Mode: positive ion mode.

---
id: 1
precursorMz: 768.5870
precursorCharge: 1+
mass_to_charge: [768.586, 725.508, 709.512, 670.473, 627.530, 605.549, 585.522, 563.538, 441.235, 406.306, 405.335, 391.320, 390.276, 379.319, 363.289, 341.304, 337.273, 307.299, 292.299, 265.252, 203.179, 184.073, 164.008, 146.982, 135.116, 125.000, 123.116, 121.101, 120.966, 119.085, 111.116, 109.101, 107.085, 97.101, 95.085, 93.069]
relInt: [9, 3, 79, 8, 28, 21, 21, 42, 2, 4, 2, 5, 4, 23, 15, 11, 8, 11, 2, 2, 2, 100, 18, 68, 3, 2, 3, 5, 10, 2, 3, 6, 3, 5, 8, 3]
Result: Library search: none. No formula scored well. By mass alone: 109.101 C8H13+, 95.085 C7H11+. Observed at 60.2 min.

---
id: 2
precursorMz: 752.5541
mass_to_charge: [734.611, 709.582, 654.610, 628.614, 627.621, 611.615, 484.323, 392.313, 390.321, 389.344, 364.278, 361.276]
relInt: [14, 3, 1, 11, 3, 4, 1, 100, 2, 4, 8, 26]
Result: Best ion formula, uncertain: C43H79NO7P+. Observed at 59.9 min.

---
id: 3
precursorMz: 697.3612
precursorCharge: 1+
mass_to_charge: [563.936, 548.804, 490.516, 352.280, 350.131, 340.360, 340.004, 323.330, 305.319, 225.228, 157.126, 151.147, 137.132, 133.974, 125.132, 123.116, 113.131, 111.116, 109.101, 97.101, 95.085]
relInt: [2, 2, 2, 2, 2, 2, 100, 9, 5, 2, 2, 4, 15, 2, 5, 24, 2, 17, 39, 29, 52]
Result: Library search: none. No formula scored well. By mass alone: 137.132 C10H17+, 125.132 C9H17+, 123.116 C9H15+, 111.116 C8H15+, 109.101 C8H13+, 97.101 C7H13+, 95.085 C7H11+. Observed at 59.5 min.

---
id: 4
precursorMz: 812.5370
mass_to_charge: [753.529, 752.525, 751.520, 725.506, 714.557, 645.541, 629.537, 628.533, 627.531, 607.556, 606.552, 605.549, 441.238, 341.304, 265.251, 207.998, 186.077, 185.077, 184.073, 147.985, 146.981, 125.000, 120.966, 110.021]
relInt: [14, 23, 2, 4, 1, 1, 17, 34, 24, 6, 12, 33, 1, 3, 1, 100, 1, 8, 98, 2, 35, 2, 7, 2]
ann: ["C42H76NO8P+•", null, null, null, null, null, "C40H71NO4+•", null, "C41H71O4+", null, null, "C39H73O4+", null, null, null, null, null, null, "C5H15NO4P+", null, null, null, null, null]
Result: Probably PS 38:4, C44H78NO10P, as [M+H]+. Observed at 60.1 min.

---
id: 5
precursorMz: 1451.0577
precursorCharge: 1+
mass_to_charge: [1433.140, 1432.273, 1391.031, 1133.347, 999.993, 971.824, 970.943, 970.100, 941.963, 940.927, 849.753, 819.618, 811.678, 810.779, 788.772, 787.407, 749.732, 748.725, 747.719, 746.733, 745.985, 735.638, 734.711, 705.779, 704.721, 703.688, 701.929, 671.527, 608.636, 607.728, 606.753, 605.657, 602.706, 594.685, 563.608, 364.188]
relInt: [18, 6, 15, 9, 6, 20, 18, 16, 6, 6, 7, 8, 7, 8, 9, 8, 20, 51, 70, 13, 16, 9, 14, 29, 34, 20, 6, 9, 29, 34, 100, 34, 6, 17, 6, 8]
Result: Best ion formula, uncertain: C79H154NO17P2+. Much of the strong signal is not assigned to this ion. Observed at 59.1 min.

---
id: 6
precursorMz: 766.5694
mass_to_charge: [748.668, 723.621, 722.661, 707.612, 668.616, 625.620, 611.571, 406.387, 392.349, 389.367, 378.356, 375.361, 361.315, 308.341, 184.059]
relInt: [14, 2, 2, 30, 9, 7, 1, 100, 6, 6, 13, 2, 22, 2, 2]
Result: The ion is C44H81NO7P+. A better scan would help confirm this. Much of the strong signal is not assigned to this ion. Observed at 59.3 min.

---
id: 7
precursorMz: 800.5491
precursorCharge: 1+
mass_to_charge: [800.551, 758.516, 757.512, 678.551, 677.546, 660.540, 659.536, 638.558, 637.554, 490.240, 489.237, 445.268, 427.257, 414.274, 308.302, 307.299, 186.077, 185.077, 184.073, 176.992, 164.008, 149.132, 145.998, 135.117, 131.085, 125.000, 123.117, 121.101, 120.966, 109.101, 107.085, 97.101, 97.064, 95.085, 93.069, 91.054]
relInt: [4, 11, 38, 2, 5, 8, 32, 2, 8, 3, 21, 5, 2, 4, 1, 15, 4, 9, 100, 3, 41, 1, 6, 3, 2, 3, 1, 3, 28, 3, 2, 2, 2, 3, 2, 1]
ann: ["C45H80NNaO7P+ (precursor)", null, "C43H75NaO7P+ (loss of C2H5N)", null, null, null, null, null, "C43H73O3+", null, "C25H39NaO6P+", "C21H43NaO6P+", null, null, null, "C21H39O+", null, null, null, null, "C2H8NNaO4P+", null, "C2H6NNaO3P+", null, null, null, null, null, null, null, null, null, null, null, null, null]
Result: Best ion formula, uncertain: C45H80NNaO7P+. Observed at 58.7 min.

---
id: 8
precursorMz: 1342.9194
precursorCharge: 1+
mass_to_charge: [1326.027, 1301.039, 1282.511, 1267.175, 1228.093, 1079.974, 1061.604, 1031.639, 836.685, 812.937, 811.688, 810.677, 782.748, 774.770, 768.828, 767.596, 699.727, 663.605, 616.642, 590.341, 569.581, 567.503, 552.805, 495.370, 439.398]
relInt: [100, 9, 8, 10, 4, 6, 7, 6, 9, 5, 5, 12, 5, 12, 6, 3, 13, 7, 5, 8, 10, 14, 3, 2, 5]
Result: The ion is C84H130NO8P2+. This ion alone may not settle the call. Much of the strong signal is not assigned to this ion. Observed at 58.8 min.

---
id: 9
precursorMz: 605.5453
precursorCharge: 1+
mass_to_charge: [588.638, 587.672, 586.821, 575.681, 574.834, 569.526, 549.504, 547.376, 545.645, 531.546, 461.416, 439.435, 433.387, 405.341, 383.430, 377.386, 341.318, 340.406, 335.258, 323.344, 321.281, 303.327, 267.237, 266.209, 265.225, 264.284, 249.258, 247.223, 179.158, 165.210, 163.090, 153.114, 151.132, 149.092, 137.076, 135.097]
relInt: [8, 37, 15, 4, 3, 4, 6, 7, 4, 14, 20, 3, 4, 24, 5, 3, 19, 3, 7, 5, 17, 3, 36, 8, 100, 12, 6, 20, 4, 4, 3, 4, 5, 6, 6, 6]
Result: The ion is C39H73O4+. A better scan would help confirm this. Observed at 60.1 min.

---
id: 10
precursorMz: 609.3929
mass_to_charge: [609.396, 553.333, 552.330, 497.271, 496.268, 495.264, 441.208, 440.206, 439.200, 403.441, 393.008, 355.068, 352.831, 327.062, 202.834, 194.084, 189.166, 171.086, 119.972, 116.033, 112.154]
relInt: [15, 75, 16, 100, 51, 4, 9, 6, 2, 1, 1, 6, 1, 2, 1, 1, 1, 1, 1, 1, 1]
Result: Best ion formula, uncertain: C38H56O4P+. The selected precursor is its M+2 isotope peak. Observed at 59.0 min.

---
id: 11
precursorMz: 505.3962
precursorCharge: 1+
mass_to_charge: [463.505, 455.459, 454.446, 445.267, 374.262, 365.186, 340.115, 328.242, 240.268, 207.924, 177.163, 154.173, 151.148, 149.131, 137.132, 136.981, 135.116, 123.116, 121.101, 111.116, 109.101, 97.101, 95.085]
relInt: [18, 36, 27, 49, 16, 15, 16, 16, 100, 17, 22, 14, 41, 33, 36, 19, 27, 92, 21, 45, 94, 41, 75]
ann: [null, null, null, null, null, null, null, null, "C16H34N+", null, "C13H21+", null, "C11H19+", "C11H17+", "C10H17+", null, "C10H15+", "C9H15+", "C9H13+", "C8H15+", "C8H13+", "C7H13+", "C7H11+"]
Result: Best ion formula, uncertain: C30H53N2O4+. A better scan would help confirm this. Observed at 60.0 min.

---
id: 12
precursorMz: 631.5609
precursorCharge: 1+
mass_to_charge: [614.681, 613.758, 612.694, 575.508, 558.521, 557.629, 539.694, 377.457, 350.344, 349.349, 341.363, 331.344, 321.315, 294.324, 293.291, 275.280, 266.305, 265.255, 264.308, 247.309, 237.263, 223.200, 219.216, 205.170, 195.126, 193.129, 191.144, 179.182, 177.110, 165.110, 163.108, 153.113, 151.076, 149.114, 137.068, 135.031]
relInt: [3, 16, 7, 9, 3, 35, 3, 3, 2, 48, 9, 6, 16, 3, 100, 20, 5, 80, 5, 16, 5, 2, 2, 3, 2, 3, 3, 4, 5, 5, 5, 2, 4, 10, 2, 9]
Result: Best ion formula, uncertain: C41H75O4+. A better scan would help confirm this. Observed at 59.2 min.

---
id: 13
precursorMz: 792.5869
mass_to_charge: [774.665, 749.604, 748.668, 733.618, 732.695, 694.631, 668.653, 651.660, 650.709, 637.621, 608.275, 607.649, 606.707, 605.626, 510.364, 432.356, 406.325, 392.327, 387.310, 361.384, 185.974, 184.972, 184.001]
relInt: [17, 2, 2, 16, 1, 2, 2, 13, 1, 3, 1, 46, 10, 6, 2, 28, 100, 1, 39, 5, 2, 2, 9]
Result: Best ion formula, uncertain: C46H83NO7P+. A better scan would help confirm this. Observed at 60.1 min.

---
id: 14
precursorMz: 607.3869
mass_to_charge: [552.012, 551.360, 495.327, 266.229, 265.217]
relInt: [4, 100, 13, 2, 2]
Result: Best ion formula, uncertain: C38H56O4P+. A better scan would help confirm this. Observed at 58.9 min.

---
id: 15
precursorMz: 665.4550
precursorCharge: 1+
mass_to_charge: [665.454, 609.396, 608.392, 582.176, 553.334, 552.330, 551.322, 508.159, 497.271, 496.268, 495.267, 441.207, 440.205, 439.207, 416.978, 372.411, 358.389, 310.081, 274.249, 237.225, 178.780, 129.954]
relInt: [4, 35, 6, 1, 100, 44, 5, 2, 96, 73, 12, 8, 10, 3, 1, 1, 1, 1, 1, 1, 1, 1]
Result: Best ion formula, uncertain: C42H64O4P+. The selected precursor is its M+2 isotope peak. Observed at 58.8 min.

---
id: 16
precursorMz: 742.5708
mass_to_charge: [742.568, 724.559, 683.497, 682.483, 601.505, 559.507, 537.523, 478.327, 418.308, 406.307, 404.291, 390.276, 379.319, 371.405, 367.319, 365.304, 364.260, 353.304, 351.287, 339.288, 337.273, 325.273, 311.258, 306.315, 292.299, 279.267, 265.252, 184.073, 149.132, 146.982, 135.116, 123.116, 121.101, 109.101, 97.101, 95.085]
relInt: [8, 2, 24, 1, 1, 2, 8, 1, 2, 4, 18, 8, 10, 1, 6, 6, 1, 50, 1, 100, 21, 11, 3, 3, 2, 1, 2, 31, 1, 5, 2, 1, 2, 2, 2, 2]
ann: ["C42H81NO7P+ (precursor)", null, "C39H72O7P+ (loss of C3H9N)", null, null, null, "C35H69O3+", null, null, "C21H45NO4P+", "C21H43NO4P+", "C20H41NO4P+", "C24H43O3+", null, "C23H43O3+", "C23H41O3+", null, "C22H41O3+", null, "C21H39O3+", "C21H37O3+", "C20H37O3+", null, null, null, null, null, "C5H15NO4P+", null, null, null, null, null, null, null, null]
Result: Best ion formula, uncertain: C42H81NO7P+. Observed at 59.6 min.

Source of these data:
Source: Homo sapiens
MS platform: LTQ Orbitrap Velos
Preparation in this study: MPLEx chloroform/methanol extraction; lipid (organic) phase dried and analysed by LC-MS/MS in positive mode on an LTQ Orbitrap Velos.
Time: 24 hours
Method: lipidomics, positive mode
Treatment: mock infection
Material: Calu-3 2B4 cells
Title: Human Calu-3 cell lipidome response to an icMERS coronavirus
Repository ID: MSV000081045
